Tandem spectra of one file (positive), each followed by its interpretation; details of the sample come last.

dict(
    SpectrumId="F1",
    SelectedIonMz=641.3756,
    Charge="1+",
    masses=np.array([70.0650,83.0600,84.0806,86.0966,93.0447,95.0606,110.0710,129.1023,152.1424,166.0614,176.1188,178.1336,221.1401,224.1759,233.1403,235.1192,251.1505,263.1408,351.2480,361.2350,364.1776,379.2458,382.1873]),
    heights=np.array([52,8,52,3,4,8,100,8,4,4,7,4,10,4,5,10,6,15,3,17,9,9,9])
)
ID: [M+H]+ of C32H48N8O6; a weak lead is CCC(C)C(NC(=O)C(N)CCCCN)C(=O)NC(Cc1cnc[nH]1)C(=O)N1CCCC1C(=O)NC(Cc1ccccc1)C(=O)O or something close to it. Likely class: Polypeptides. Estimated probability 0.53. Observed at 11.4 min. CE 50.
Possible structures for C32H48N8O6 [M+H]+ (probability): CCC(C)C(NC(=O)C(N)CCCCN)C(=O)NC(Cc1cnc[nH]1)C(=O)N1CCCC1C(=O)NC(Cc1ccccc1)C(=O)O, p=0.24 | CC(C)CC(NC(=O)C(N)CCCCN)C(=O)NC(Cc1cnc[nH]1)C(=O)N1CCCC1C(=O)NC(Cc1ccccc1)C(=O)O (in silico), p=0.04 | something else, p=0.72
Peaks: 382.1873 C20H24N5O3+ | 361.2350 C18H29N6O2+ | 263.1408 C17H17N3+• | 251.1505 C12H19N4O2+ | 235.1192 C11H15N4O2+ | 233.1403 C12H17N4O+ | 224.1759 C12H22N3O+ | 176.1188 C10H14N3+ | 129.1023 C6H13N2O+ | 110.0710 C5H8N3+ | 95.0606 C5H7N2+ | 93.0447 C5H5N2+ | 84.0806 C5H10N+ | 83.0600 C4H7N2+ | 70.0650 C4H8N+

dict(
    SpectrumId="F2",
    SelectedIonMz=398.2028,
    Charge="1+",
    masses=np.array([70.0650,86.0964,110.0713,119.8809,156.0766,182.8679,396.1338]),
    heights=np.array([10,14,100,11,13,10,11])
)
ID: [M+H]+ of C17H27N5O6; a weak lead is CC(C)CC(NC(=O)C(N)Cc1cnc[nH]1)C(=O)NC(CCC(=O)O)C(=O)O or something close to it. Estimated probability 0.51. Observed at 11.5 min. CE 50.
Peaks: 156.0766 C6H10N3O2+ | 110.0713 C5H8N3+ | 86.0964 C5H12N+ | 70.0650 C4H8N+

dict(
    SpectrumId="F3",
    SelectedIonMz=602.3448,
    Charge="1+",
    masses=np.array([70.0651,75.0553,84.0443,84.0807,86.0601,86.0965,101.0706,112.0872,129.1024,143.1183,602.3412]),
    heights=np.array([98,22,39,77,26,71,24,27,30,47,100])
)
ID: The ion is C24H45N10O8+. The selected precursor is its M+1 isotope peak. Estimated probability 0.93. Observed at 11.3 min. CE 50.

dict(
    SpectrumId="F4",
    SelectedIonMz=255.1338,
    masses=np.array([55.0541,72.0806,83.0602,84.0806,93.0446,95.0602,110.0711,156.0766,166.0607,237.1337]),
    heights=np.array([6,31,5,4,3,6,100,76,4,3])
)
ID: Low-mass fragments fit 110.0711 C5H8N3+, 95.0602 C5H7N2+, 72.0806 C4H10N+, 55.0541 C4H7+. The spectrum may be mixed. Observed at 11.4 min. CE 50.

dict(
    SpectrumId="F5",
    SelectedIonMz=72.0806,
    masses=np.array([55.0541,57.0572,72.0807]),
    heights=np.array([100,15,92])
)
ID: The ion is C4H10N+. Possibly formed in the source. Estimated probability 1.00. Observed at 11.4 min. CE 50.
Peaks: 72.0807 precursor | 55.0541 C4H7+ loss of NH3

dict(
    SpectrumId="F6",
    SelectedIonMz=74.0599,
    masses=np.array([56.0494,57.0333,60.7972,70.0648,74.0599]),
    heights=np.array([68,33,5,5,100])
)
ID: Ion C3H8NO+, likely [M+H]+ of C3H7NO; structure open. Estimated probability 0.92. Observed at 11.4 min. CE 50.
Possible structures for C3H7NO [M+H]+ (probability): Aminoacetone, CC(=O)CN, p=0.46 | something else, p=0.54
Peaks: 74.0599 precursor | 57.0333 C3H5O+ loss of NH3 | 56.0494 C3H6N+ loss of H2O

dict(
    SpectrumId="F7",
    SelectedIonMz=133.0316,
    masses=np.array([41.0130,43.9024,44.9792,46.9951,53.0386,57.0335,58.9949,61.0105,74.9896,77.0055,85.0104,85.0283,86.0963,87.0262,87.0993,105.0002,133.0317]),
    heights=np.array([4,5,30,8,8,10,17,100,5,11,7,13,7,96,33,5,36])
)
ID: Ion C5H9O2S+, likely [M+H]+ of C5H8O2S; structure open. Estimated probability 0.73. Observed at 11.4 min. CE 50.
Possible structures for C5H8O2S [M+H]+ (probability): 3-methylsulfanyloxolan-2-one, CSC1CCOC1=O, p=0.19 | something else, p=0.81
Peaks: 133.0317 precursor | 105.0002 C3H5O2S+ loss of C2H4 | 87.0262 C4H7S+ loss of CH2O2 | 85.0283 C4H5O2+ loss of CH4S | 85.0104 C4H5S+ loss of CH4O2 | 77.0055 C2H5OS+ loss of C3H4O | 74.9896 C2H3OS+ loss of C3H6O | 61.0105 C2H5S+ loss of C3H4O2 | 58.9949 C2H3S+ loss of C3H6O2 | 57.0335 C3H5O+ loss of C2H4OS | 53.0386 C4H5+ loss of CH4O2S | 46.9951 CH3S+ loss of C4H6O2 | 44.9792 CHS+ loss of C4H8O2

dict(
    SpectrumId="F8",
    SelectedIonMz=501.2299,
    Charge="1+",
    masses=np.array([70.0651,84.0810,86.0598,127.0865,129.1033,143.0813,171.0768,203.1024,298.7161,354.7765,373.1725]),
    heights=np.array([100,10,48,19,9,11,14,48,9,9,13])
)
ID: Ion C20H33N6O9+, likely [M+H]+ of C20H32N6O9; structure open. Estimated probability 0.77. Observed at 11.4 min. CE 50.
Peaks: 203.1024 C8H15N2O4+ | 171.0768 C7H11N2O3+ | 143.0813 C6H11N2O2+ | 127.0865 C6H11N2O+ | 86.0598 C4H8NO+ | 84.0810 C5H10N+ | 70.0651 C4H8N+

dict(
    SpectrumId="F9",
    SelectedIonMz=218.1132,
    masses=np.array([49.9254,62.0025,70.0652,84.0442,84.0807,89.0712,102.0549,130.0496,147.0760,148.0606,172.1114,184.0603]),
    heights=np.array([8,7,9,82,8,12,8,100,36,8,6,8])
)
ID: Likely Alanyl-l-glutamine, CC(N)C(=O)NC(CCC(N)=O)C(=O)O or a close isomer (C8H15N3O4, [M+H]+). Estimated probability 0.74. Observed at 11.4 min. CE 50.
Possible structures for C8H15N3O4 [M+H]+ (probability): Alanyl-l-glutamine, CC(N)C(=O)NC(CCC(N)=O)C(=O)O, p=0.74 | something else, p=0.26
Peaks: 148.0606 C5H10NO4+ loss of C3H6N2 | 147.0760 C5H11N2O3+ loss of C3H5NO | 130.0496 C5H8NO3+ loss of C3H8N2O | 102.0549 C4H8NO2+ loss of C4H8N2O2 | 89.0712 C3H9N2O+ loss of C5H7NO3 | 84.0807 C5H10N+ loss of C3H6N2O4 | 84.0442 C4H6NO+ loss of C4H10N2O3 | 70.0652 C4H8N+ loss of C4H8N2O4 | 62.0025 C4N+ loss of C4H16N2O4

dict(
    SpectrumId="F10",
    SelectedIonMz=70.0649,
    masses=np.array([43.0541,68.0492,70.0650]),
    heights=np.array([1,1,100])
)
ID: The ion is C4H8N+. Possibly formed in the source. Estimated probability 0.99. Observed at 11.4 min. CE 50.
Peaks: 70.0650 precursor | 43.0541 C3H7+ loss of HCN

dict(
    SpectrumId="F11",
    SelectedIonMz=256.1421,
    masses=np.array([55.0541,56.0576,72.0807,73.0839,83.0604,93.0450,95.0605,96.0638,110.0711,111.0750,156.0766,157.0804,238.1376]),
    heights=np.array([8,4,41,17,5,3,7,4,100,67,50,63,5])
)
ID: Low-mass fragments fit 156.0766 C6H10N3O2+, 110.0711 C5H8N3+, 95.0605 C5H7N2+, 83.0604 C4H7N2+, 72.0807 C4H10N+, 55.0541 C4H7+. The spectrum may be mixed. Observed at 11.5 min. CE 50.

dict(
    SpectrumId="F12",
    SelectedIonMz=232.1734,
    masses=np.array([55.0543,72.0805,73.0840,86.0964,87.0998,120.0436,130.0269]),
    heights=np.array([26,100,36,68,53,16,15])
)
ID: [M+H]+ of C11H22N2O3; a weak lead is ValylIsoleucine, CCC(C)C(NC(=O)C(N)C(C)C)C(=O)O or something close to it. The selected precursor is its M+1 isotope peak. Estimated probability 0.51. Observed at 11.3 min. CE 50.

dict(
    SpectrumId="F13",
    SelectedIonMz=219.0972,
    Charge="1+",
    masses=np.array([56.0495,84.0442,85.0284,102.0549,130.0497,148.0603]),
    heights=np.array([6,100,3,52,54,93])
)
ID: Likely Alanine glutamate, CC(N)C(=O)NC(CCC(=O)O)C(=O)O or a close isomer (C8H14N2O5, [M+H]+). Likely class: Carboxylic acids and derivatives. Estimated probability 0.82. Observed at 11.4 min. CE 50.
Possible structures for C8H14N2O5 [M+H]+ (probability): Alanine glutamate, CC(N)C(=O)NC(CCC(=O)O)C(=O)O, p=0.82 | something else, p=0.18
Peaks: 148.0603 C5H10NO4+ loss of C3H5NO | 130.0497 C5H8NO3+ loss of C3H7NO2 | 102.0549 C4H8NO2+ loss of C4H7NO3 | 84.0442 C4H6NO+ loss of C4H9NO4 | 56.0495 C3H6N+ loss of C5H9NO5

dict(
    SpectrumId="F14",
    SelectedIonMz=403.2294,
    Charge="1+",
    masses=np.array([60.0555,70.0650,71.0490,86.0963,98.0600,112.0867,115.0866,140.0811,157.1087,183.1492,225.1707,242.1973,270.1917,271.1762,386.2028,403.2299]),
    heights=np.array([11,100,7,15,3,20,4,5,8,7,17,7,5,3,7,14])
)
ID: [M+H]+ of C16H30N6O6; a weak lead is Arg-Ile-Asp, CCC(C)C(NC(=O)C(N)CCCN=C(N)N)C(=O)NC(CC(=O)O)C(=O)O or something close to it. Estimated probability 0.52. Observed at 11.5 min. CE 50.
Possible structures for C16H30N6O6 [M+H]+ (probability): Arg-Ile-Asp, CCC(C)C(NC(=O)C(N)CCCN=C(N)N)C(=O)NC(CC(=O)O)C(=O)O, p=0.27 | Arg-Leu-Asp, CC(C)CC(NC(=O)C(N)CCCN=C(N)N)C(=O)NC(CC(=O)O)C(=O)O, p=0.06 | something else, p=0.67
Peaks: 403.2299 precursor | 386.2028 C16H28N5O6+ loss of NH3 | 270.1917 C12H24N5O2+ loss of C4H7NO4 | 242.1973 C11H24N5O+ loss of C5H7NO5 | 225.1707 C11H21N4O+ loss of C5H10N2O5 | 183.1492 C10H19N2O+ | 157.1087 C6H13N4O+ | 140.0811 C6H10N3O+ | 115.0866 C5H11N2O+ | 112.0867 C5H10N3+ | 86.0963 C5H12N+ | 71.0490 C4H7O+ | 70.0650 C4H8N+

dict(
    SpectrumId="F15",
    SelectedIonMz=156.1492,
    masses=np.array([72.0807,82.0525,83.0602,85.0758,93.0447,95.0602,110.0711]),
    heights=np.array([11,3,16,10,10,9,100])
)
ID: Ion C8H18N3+, likely [M+H]+ of C8H17N3; structure open. Some main peaks are unassigned, so the spectrum may be mixed. The spectrum may be mixed. Observed at 11.4 min. CE 50.

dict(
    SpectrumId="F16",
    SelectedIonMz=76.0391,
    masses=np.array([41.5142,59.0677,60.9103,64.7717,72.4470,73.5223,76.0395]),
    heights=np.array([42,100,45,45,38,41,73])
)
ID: Best ion formula, uncertain: C2H6NO2+. This scan alone may not settle the call. Some main peaks are unassigned, so the spectrum may be mixed. Observed at 11.5 min. CE 50.

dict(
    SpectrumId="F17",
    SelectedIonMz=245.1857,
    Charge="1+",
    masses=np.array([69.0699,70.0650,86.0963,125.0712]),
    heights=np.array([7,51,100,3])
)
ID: [M+H]+ of C12H24N2O3; a weak lead is H-Leu-Ile-OH, CCC(C)C(NC(=O)C(N)CC(C)C)C(=O)O or something close to it. Estimated probability 0.57. Observed at 11.4 min. CE 50.
Peaks: 86.0963 C5H12N+ loss of C7H13NO3 | 70.0650 C4H8N+ loss of C8H17NO3 | 69.0699 C5H9+ loss of C7H16N2O3

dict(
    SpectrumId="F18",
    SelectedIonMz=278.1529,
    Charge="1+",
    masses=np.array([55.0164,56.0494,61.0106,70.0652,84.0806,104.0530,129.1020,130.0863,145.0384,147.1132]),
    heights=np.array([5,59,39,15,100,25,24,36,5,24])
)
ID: [M+H]+ of C11H23N3O3S; a weak lead is methionyllysine, CSCCC(N)C(=O)NC(CCCCN)C(=O)O or something close to it. Estimated probability 0.66. Observed at 11.4 min. CE 50.
Possible structures for C11H23N3O3S [M+H]+ (probability): methionyllysine, CSCCC(N)C(=O)NC(CCCCN)C(=O)O, p=0.66 | something else, p=0.34
Peaks: 147.1132 C6H15N2O2+ loss of C5H9NOS | 130.0863 C6H12NO2+ loss of C5H12N2OS | 129.1020 C6H13N2O+ loss of C5H11NO2S | 104.0530 C4H10NS+ loss of C7H14N2O3 | 84.0806 C5H10N+ loss of C6H14N2O3S | 70.0652 C4H8N+ | 61.0106 C2H5S+ | 56.0494 C3H6N+

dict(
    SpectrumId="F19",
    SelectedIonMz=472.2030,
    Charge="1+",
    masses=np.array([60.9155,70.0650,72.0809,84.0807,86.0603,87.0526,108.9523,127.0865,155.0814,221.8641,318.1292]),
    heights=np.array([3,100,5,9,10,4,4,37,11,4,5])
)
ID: Ion C19H30N5O9+, likely [M+H]+ of C19H29N5O9; structure open. Estimated probability 0.85. Observed at 11.4 min. CE 50.
Peaks: 318.1292 C12H20N3O7+ loss of C7H10N2O2 | 155.0814 C7H11N2O2+ | 127.0865 C6H11N2O+ | 86.0603 C4H8NO+ | 84.0807 C5H10N+ | 72.0809 C4H10N+ | 70.0650 C4H8N+

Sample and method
Source: Escherichia coli
Acquired on: Thermo Orbitrap Exploris 240
Strain: clinical isolate
Material: culture supernatant
Time: 4 h
Treatment: untreated growth control
Title: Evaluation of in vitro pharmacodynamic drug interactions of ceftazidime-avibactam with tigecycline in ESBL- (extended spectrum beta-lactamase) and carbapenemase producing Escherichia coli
